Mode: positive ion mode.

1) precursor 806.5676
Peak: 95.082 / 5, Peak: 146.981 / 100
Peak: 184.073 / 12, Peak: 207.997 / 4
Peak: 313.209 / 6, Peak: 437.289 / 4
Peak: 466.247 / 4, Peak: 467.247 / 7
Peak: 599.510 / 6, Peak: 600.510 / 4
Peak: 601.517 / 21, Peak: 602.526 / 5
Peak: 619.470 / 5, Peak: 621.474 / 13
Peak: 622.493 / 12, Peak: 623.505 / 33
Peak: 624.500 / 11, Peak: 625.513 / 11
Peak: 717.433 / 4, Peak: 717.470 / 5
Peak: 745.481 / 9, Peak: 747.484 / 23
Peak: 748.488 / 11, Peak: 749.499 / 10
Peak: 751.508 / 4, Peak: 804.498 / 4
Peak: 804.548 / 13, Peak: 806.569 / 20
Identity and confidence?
Tentative composition C46H81NO8P+. Retention 7.7 min.

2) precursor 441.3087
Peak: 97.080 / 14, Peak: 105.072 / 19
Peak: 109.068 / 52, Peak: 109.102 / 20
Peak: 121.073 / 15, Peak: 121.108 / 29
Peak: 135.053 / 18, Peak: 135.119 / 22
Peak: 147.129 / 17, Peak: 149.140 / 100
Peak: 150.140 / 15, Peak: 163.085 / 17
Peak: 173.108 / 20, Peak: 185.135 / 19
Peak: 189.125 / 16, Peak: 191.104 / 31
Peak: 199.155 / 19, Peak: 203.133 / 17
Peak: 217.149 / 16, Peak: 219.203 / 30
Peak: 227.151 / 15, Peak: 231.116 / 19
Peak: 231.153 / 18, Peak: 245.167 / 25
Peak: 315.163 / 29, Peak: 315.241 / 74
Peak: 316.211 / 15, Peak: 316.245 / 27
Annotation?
Fragments with one fitting formula: 149.140 C5H17N4O+, 109.102 C8H13+. Retention 7.8 min.

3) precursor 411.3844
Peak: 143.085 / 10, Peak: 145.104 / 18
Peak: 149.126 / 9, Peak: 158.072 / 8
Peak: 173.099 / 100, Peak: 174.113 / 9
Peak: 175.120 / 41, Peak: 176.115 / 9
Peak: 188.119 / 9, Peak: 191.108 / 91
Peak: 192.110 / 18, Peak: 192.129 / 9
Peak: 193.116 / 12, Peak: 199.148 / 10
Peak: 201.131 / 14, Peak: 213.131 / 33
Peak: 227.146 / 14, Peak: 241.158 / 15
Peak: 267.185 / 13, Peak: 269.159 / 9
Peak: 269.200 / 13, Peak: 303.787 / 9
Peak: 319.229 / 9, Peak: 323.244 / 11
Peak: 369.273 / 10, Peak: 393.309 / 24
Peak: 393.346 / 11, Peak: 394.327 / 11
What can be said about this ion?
Fragments with one fitting formula: 143.085 C11H11+. Retention 7.8 min.

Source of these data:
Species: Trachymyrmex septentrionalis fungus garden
MS platform: maXis
This injection: latitude and longitude as deposited: 33.08 N, 81.77 W; extract: dichloromethane-methanol 2:1; method: reverse phase C18, ESI positive, maXis Q-TOF; material: fungus garden
Project: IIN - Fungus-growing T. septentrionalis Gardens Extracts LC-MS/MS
